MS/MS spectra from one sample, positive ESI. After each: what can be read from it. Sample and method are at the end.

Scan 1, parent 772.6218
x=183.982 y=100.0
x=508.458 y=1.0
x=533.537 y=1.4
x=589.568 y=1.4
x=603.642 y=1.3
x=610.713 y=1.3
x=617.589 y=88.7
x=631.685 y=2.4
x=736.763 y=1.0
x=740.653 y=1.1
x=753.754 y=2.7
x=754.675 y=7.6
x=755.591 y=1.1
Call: Ion formula probably C44H87NO7P+. A better scan would help confirm this. Retention time: 22.0 min.

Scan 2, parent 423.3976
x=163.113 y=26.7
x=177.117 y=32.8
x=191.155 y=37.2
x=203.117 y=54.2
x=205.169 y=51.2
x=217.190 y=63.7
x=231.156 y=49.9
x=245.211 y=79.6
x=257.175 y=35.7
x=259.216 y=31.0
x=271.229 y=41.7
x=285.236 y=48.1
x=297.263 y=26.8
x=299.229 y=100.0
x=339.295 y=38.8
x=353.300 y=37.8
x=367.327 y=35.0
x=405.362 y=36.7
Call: Ion formula probably C31H51+. A better scan would help confirm this. Some main peaks are unassigned, so the spectrum may be mixed. Retention time: 22.1 min.

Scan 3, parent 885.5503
x=547.323 y=19.1 C41H41N+•
x=575.387 y=1.6
x=579.375 y=1.2
x=607.301 y=100.0 C37H41N3O5+•
x=857.618 y=16.9
Call: [M+H]+ of C55H72N4O6; a weak lead is Pheophytin-b, C=Cc1c(C)c2cc3nc(c4c5[nH]c(cc6nc(cc1[nH]2)C(C=O)=C6CC)c(C)c5C(=O)C4C(=O)OC)C(CCC(=O)OCC=C(C)CCCC(C)CCCC(C)CCCC(C)C)C3C or something close to it. Class: Tetrapyrroles and derivatives. A better scan would help confirm this. Retention time: 22.1 min.
Possible structures for C55H72N4O6 [M+H]+ (probability): Pheophytin-b, C=Cc1c(C)c2cc3nc(c4c5[nH]c(cc6nc(cc1[nH]2)C(C=O)=C6CC)c(C)c5C(=O)C4C(=O)OC)C(CCC(=O)OCC=C(C)CCCC(C)CCCC(C)CCCC(C)C)C3C, p=0.61; not listed, p=0.39

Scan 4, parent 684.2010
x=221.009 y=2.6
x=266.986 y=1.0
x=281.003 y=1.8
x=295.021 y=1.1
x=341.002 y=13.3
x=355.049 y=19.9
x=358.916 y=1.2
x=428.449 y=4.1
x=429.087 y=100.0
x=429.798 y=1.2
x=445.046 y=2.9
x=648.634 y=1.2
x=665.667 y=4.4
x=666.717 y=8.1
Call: Likely siloxane background ion. A better scan would help confirm this. Retention time: 22.1 min.

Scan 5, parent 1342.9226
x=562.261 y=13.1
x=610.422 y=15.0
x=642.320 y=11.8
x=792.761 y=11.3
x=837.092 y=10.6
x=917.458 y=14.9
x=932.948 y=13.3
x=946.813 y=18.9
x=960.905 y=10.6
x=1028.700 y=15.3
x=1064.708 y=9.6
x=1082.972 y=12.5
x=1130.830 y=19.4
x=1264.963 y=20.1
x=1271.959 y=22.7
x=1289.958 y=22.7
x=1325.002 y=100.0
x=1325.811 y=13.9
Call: Ion formula C84H130NO8P2+; adduct and structure open. This ion alone may not settle the call. Retention time: 22.1 min.

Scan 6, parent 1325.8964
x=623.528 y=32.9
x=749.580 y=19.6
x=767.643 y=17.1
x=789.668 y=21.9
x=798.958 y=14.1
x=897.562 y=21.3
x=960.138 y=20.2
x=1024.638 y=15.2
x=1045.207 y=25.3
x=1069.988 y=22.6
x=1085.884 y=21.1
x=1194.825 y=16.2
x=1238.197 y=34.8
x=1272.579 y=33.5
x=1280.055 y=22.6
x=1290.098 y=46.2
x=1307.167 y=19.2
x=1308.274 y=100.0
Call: Ion formula probably C84H127O8P2+. This ion alone may not settle the call. Some main peaks are unassigned, so the spectrum may be mixed. Retention time: 22.2 min.

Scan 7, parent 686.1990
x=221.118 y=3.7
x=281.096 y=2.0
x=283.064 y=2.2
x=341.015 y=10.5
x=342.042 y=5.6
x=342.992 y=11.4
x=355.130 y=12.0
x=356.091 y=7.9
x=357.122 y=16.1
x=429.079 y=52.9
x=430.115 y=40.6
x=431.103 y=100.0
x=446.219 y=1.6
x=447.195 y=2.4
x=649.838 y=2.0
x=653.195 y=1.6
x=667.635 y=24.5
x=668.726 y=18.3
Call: Likely siloxane background ion. A better scan would help confirm this. Retention time: 22.2 min.

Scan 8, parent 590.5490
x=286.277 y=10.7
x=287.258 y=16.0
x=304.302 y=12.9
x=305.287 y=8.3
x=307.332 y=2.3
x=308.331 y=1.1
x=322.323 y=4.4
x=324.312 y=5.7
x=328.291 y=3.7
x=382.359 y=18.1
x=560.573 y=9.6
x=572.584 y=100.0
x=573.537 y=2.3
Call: Ion formula C38H72NO3+; adduct and structure open. A better scan would help confirm this. Some main peaks are unassigned, so the spectrum may be mixed. Retention time: 22.2 min.

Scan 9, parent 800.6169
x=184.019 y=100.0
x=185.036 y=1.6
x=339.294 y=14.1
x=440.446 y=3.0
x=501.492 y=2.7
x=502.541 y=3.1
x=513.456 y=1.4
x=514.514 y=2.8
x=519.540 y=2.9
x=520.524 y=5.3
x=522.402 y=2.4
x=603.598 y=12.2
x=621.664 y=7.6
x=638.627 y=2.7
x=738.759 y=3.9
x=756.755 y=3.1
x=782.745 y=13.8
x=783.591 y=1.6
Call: Ion formula probably C45H87NO8P+. A better scan would help confirm this. Some main peaks are unassigned, so the spectrum may be mixed. Retention time: 22.3 min.

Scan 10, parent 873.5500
x=309.278 y=1.5
x=535.233 y=71.5 C32H31N4O4+
x=563.227 y=1.0
x=567.259 y=2.1
x=594.245 y=32.6 C34H34N4O6+•
x=595.254 y=100.0 C34H35N4O6+
x=845.552 y=1.8
x=873.551 y=15.8 C54H73N4O6+ (precursor)
Call: Ion C54H73N4O6+, likely [M+H]+ of C54H72N4O6; structure open. Retention time: 22.3 min.
Possible structures for C54H72N4O6 [M+H]+ (probability): CCC1=C(C)c2cc3[nH]c(cc4nc(c5c6[nH]c(cc1n2)c(C)c6C(=O)C5C(=O)OC)C(CCC(=O)OCC=C(C)CCCC(C)CCCC(C)CCCC(C)C)C4C)c(C)c3C=O, p=0.30; C=CC1=C(C)C2=NC1=CC1=NC(=CC3=C(C)C4=C(O)C(O)(C(=O)OC)C(=C5NC(=C2)CC5CCC(=O)OCC=C(C)CCCC(C)CCCC(C)CCCC(C)C)C4=N3)C(CC)=C1C, p=0.05; not listed, p=0.65

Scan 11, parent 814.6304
x=184.000 y=100.0 C3H7NO6P+
x=504.407 y=1.0
x=550.419 y=1.1
x=616.573 y=1.0
x=634.660 y=3.2
x=651.792 y=1.1
x=652.667 y=2.8
x=778.855 y=3.0
x=782.675 y=1.1
x=796.062 y=1.7
x=796.695 y=15.0
x=797.550 y=1.2
Call: A weak lead: PC 38:2, C46H88NO8P, [M+H]+. A better scan would help confirm this. Retention time: 22.4 min.

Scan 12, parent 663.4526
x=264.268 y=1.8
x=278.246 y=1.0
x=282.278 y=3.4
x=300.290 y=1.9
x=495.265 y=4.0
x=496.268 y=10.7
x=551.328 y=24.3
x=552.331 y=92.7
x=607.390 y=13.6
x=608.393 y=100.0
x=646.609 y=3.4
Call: Ion C42H64O4P+, likely [M+H]+ of C42H63O4P; structure open. Retention time: 22.4 min.

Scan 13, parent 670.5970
x=95.085 y=18.2 C7H11+
x=109.101 y=12.3 C8H13+
x=119.085 y=8.5 C9H11+
x=121.101 y=8.6 C9H13+
x=123.117 y=8.9 C9H15+
x=133.101 y=10.0 C10H13+
x=245.226 y=18.3 C18H29+
x=250.253 y=13.7 C17H32N+
x=262.252 y=100.0 C18H32N+
x=263.236 y=23.0 C18H31O+
x=278.247 y=9.9 C18H32NO+
x=280.263 y=98.7 C18H34NO+
x=298.273 y=49.6 C18H36NO2+
x=316.284 y=8.5 C18H38NO3+
x=338.268 y=11.6 C20H36NO3+
x=616.566 y=29.9 C40H74NO3+
x=634.575 y=61.0 C40H76NO4+
x=652.586 y=83.4 C40H78NO5+
Call: A weak lead: Cer 40:1;O5, C40H79NO6, [M+H]+. Retention time: 22.4 min.

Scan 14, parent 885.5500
x=547.353 y=6.2 C34H47N2O4+
x=575.329 y=3.7
x=607.303 y=100.0 C39H43O6+
x=608.209 y=2.6
x=769.832 y=2.1
x=825.636 y=17.3
x=826.706 y=11.5
x=849.831 y=2.3
x=853.690 y=3.8
x=857.675 y=19.9
x=866.834 y=3.4
x=867.797 y=15.6
Call: [M+H]+ of C55H72N4O6; a weak lead is Pheophytin-b, C=Cc1c(C)c2cc3nc(c4c5[nH]c(cc6nc(cc1[nH]2)C(C=O)=C6CC)c(C)c5C(=O)C4C(=O)OC)C(CCC(=O)OCC=C(C)CCCC(C)CCCC(C)CCCC(C)C)C3C or something close to it. A better scan would help confirm this. Retention time: 22.5 min.
Possible structures for C55H72N4O6 [M+H]+ (probability): Pheophytin-b, C=Cc1c(C)c2cc3nc(c4c5[nH]c(cc6nc(cc1[nH]2)C(C=O)=C6CC)c(C)c5C(=O)C4C(=O)OC)C(CCC(=O)OCC=C(C)CCCC(C)CCCC(C)CCCC(C)C)C3C, p=0.61; not listed, p=0.39

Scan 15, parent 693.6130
x=97.101 y=1.7
x=115.086 y=100.0 C5H11N2O+
x=116.070 y=7.5 C5H10NO2+
x=133.097 y=5.0 C5H13N2O2+
x=141.066 y=3.5
x=159.076 y=4.1 C6H11N2O3+
x=265.252 y=7.7 C18H33O+
x=323.330 y=2.0
x=333.326 y=1.8
x=361.321 y=13.7 C23H41N2O+
x=379.331 y=49.0 C23H43N2O2+
x=380.315 y=17.5 C23H42NO3+
x=397.342 y=33.1 C23H45N2O3+
x=398.325 y=1.7
x=411.357 y=10.0 C24H47N2O3+
x=415.352 y=8.7 C23H47N2O4+
x=675.605 y=2.2
x=693.619 y=11.8 C42H81N2O5+ (precursor)
Call: Ion C42H81N2O5+, likely [M+H]+ of C42H80N2O5; structure open. Retention time: 22.6 min.
Possible structures for C42H80N2O5 [M+H]+ (probability): CCCCCCCCCCCCCCCC(CC(=O)NC(CCCN)C(=O)O)OC(=O)CCCCCCCCCC1CC1CCCCCC, p=0.24; CCCCCCCCCC=CCCCCCCCC(=O)OC(CCCCCCCCC)CCCCCCCC(=O)NC(CCCN)C(=O)O, p=0.03; CCCCCCCCC=CCCCCCCCCC(=O)OC(CCCCCCCCCCCCCCC)CC(=O)NC(CCCN)C(=O)O (in silico), p=0.03; not listed, p=0.70

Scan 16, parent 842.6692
x=503.501 y=1.5
x=564.341 y=1.5
x=588.500 y=1.7
x=602.566 y=2.3
x=662.681 y=6.6 C44H88NO2+
x=680.619 y=100.0 C42H82NO5+
x=681.424 y=3.0
x=725.825 y=1.5
x=782.714 y=2.5
x=796.848 y=2.3
x=798.762 y=2.0
x=806.780 y=7.5
x=807.799 y=3.2
x=810.829 y=1.6
x=814.537 y=2.8
x=815.653 y=2.3
x=824.702 y=58.8
x=825.804 y=6.7
Call: Ion C48H92NO10+, likely [M+H]+ of C48H91NO10; structure open. Retention time: 22.6 min.

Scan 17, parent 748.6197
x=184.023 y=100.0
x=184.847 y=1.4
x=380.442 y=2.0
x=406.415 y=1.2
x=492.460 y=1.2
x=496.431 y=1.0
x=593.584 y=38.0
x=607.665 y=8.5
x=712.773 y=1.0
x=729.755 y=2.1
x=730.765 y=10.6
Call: Ion formula probably C42H87NO7P+. Retention time: 22.6 min.

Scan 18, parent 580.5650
x=95.085 y=2.6
x=97.101 y=1.3
x=109.101 y=2.3
x=123.117 y=1.3
x=242.247 y=1.9
x=256.263 y=14.2 C16H34NO+
x=306.315 y=15.2 C21H40N+
x=320.330 y=1.7
x=324.325 y=30.3 C21H42NO+
x=338.341 y=3.9
x=342.336 y=6.6 C21H44NO2+
x=544.544 y=6.9 C37H70NO+
x=562.554 y=100.0 C37H72NO2+
x=580.563 y=5.8 C37H74NO3+ (precursor)
Call: A weak lead: Cer 37:1;O2, C37H73NO3, [M+H]+. Retention time: 22.6 min.

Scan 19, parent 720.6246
x=104.107 y=12.7 C5H14NO+
x=115.086 y=1.7
x=125.000 y=0.6
x=164.093 y=3.9
x=165.097 y=0.7
x=184.073 y=17.5 C5H15NO4P+
x=720.626 y=100.0 C41H87NO6P+ (precursor)
Call: A weak lead: LPC O-33:0, C41H86NO6P, [M+H]+. Retention time: 22.6 min.

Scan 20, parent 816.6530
x=183.995 y=53.7
x=185.007 y=12.2 C7H5O6+
x=186.045 y=4.8
x=518.507 y=1.5
x=537.460 y=7.7
x=538.272 y=10.3
x=539.354 y=2.1
x=546.578 y=1.1
x=578.488 y=1.1
x=636.733 y=2.3
x=654.592 y=100.0 C44H78O3+•
x=699.743 y=1.4
x=757.917 y=1.1
x=774.678 y=1.1
x=780.808 y=2.5
x=784.906 y=1.3
x=798.746 y=28.8
x=799.736 y=5.0
Call: Ion formula probably C46H90NO10+. A better scan would help confirm this. Retention time: 22.6 min.

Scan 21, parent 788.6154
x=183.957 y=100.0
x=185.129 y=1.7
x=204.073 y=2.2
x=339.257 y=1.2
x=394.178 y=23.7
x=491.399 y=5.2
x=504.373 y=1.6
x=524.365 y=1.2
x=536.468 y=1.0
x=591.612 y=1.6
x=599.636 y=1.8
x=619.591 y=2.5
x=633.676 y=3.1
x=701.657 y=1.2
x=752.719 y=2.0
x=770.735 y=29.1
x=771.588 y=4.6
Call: Ion formula probably C44H87NO8P+. A better scan would help confirm this. Retention time: 22.6 min.

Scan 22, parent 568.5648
x=95.085 y=3.1
x=97.101 y=1.5
x=109.101 y=2.6
x=242.248 y=2.3
x=256.264 y=2.1
x=268.299 y=1.6
x=270.279 y=17.7 C17H36NO+
x=280.300 y=17.7 C19H38N+
x=284.294 y=2.0
x=294.315 y=2.3
x=298.310 y=33.6 C19H40NO+
x=308.331 y=2.4
x=312.326 y=4.3 C20H42NO+
x=316.321 y=6.3 C19H42NO2+
x=326.341 y=5.1 C21H44NO+
x=526.376 y=3.2
x=532.545 y=7.4 C36H70NO+
x=550.555 y=100.0 C36H72NO2+
Call: A weak lead: Cer 36:0;O2, C36H73NO3, [M+H]+. Retention time: 22.7 min.

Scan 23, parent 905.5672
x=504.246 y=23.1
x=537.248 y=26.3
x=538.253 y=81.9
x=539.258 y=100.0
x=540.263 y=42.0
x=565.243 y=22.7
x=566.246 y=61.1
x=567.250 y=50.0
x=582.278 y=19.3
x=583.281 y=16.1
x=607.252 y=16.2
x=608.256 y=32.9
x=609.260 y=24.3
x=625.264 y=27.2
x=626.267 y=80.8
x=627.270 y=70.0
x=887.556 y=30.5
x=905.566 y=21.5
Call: [M+H]+ of C55H74N4O7; a weak lead is C=Cc1c(C)c2cc3nc(c4c5nc(cc6[nH]c(cc1[nH]2)c(C)c6CC)C(C)=C5C(=O)OC4(O)C(=O)OC)C(CCC(=O)OCC=C(C)CCCC(C)CCCC(C)CCCC(C)C)C3C or something close to it. What was isolated is the M+2 isotope of that ion. Retention time: 22.8 min.

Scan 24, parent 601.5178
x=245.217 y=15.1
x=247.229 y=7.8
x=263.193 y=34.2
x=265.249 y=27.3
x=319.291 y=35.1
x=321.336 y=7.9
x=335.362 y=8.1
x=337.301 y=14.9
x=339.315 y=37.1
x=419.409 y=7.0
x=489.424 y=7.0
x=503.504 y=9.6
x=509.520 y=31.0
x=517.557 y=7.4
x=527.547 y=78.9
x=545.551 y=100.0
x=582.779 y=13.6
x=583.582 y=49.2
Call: Ion formula probably C39H69O4+. A better scan would help confirm this. Some main peaks are unassigned, so the spectrum may be mixed. Retention time: 22.8 min.

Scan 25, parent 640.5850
x=245.226 y=11.9 C18H29+
x=262.253 y=63.1 C18H32N+
x=263.237 y=17.6 C18H31O+
x=280.263 y=71.3 C18H34NO+
x=296.331 y=20.5 C20H42N+
x=298.274 y=41.0 C18H36NO2+
x=300.325 y=6.2 C19H42NO+
x=316.284 y=7.6 C18H38NO3+
x=342.336 y=12.5 C21H44NO2+
x=496.508 y=15.9 C32H66NO2+
x=510.524 y=11.1 C33H68NO2+
x=524.540 y=6.6 C34H70NO2+
x=538.556 y=6.9 C35H72NO2+
x=552.571 y=7.3 C36H74NO2+
x=566.587 y=9.6 C37H76NO2+
x=580.602 y=7.4
x=604.565 y=35.4 C39H74NO3+
x=622.577 y=100.0 C39H76NO4+
Call: A weak lead: Cer 39:1;O4, C39H77NO5, [M+H]+. Retention time: 22.8 min.

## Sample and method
Source given for the study: soil microbial community
Mass spectrometer: LTQ Orbitrap Velos Pro
Treatment: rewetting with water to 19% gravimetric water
Time: 180 min after wet-up
Material: arid grassland soil
Method: LC-MS/MS positive mode, reversed-phase lipidomics
Title: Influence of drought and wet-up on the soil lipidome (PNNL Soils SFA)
